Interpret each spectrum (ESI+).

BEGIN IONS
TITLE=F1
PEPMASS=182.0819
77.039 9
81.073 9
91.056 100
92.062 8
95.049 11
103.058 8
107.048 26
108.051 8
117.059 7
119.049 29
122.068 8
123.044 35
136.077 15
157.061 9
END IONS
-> Losses from the precursor: C2H5NO2 to 107.048. Low-mass fragments fit 77.039 C6H5+. Eluted at 0.4 min.

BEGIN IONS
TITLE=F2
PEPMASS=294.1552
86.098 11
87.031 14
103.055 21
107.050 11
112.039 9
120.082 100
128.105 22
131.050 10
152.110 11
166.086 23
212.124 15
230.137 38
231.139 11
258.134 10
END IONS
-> Likely formula C12H23NO7 ([M+H]+, ion C12H24NO7+). A better scan would help confirm this. Confidence 0.85. Eluted at 0.4 min.
Possible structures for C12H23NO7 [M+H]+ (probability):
CC(C)(C)C(N)C(=O)OCC(=O)C(O)C(O)C(O)CO: 35%
something else: 65%

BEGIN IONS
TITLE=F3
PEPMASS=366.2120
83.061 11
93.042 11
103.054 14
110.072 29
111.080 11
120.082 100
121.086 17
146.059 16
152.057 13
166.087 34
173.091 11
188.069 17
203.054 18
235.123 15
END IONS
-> Low-mass fragments fit 120.082 C8H10N+, 83.061 C4H7N2+. Eluted at 0.9 min.

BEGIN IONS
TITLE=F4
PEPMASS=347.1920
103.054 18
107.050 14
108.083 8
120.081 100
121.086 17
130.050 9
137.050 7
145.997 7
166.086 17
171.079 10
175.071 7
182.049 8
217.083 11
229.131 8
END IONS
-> Low-mass fragments fit 120.081 C8H10N+, 107.050 C7H7O+, 103.054 C8H7+. Eluted at 1.0 min.

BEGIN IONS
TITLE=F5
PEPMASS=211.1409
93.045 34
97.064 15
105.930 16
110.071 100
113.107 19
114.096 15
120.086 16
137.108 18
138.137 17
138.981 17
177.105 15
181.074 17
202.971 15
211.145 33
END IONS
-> Low-mass fragments fit 113.107 C6H13N2+. Eluted at 1.3 min.

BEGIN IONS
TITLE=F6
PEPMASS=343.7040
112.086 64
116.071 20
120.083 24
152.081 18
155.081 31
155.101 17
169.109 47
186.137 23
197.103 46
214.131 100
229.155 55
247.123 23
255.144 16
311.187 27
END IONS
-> Low-mass fragments fit 116.071 C5H10NO2+. Eluted at 3.8 min.

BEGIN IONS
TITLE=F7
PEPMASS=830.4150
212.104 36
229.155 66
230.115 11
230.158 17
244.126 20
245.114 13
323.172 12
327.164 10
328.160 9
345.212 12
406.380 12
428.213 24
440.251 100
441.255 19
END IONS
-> Likely formula C36H59N7O15 ([M+H]+, ion C36H60N7O15+). A better scan would help confirm this. Confidence 0.76. Eluted at 3.8 min.

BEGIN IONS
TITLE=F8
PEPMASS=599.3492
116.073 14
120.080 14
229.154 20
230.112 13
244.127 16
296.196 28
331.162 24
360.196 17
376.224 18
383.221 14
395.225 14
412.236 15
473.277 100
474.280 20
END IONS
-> Unassigned. Eluted at 4.6 min.

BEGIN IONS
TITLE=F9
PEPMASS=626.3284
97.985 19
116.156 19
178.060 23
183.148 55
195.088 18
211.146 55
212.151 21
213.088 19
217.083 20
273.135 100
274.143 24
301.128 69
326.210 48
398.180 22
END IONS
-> Likely formula C31H43N7O7 ([M+H]+, ion C31H44N7O7+). A better scan would help confirm this. Confidence 0.79. Eluted at 4.9 min.

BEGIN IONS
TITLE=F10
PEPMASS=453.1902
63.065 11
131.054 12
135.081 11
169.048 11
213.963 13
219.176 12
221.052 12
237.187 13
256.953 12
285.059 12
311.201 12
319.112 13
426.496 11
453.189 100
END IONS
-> Best ion formula, uncertain: C24H30NaO7+. Another ion of the same compound would help confirm this. Eluted at 5.8 min.

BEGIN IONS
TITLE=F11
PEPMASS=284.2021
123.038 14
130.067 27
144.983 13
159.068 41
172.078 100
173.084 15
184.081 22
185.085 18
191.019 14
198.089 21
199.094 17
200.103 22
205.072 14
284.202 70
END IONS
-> Composition C19H26NO+; not identified further. A better scan would help confirm this. Some main peaks are unassigned, so the spectrum may be mixed. Eluted at 6.2 min.

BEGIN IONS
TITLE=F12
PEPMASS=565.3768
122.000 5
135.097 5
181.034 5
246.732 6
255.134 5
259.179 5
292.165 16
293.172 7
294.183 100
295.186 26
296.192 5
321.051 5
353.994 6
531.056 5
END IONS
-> Best ion formula, uncertain: C36H50N2NaO2+. Another ion of the same compound would help confirm this. Confidence 0.81. Eluted at 6.3 min.

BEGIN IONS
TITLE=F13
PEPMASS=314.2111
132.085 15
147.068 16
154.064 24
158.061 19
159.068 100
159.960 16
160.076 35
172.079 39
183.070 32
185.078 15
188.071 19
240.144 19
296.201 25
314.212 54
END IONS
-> Losses from the precursor: H2O to 296.201. Likely formula C20H27NO2 ([M+H]+, ion C20H28NO2+). Some main peaks are unassigned, so the spectrum may be mixed. Eluted at 6.6 min.

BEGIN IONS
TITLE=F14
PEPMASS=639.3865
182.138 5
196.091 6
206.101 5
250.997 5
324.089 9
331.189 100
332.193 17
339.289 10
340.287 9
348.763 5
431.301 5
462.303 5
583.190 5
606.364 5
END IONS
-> Best ion formula, uncertain: C36H56NaO8+. Confidence 0.87. Eluted at 6.7 min.

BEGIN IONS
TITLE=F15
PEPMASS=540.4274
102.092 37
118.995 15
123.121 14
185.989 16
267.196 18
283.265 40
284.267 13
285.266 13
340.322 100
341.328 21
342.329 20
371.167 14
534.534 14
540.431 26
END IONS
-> Best ion formula, uncertain: C31H58NO6+. Eluted at 7.8 min.

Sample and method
Study organism: Homo sapiens
Acquired on: maXis
Preparation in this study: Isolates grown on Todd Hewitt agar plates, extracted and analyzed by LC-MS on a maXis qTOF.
Medium: Todd Hewitt agar
Material: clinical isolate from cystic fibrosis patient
Study: CF Strains Todd Hewitt Agar
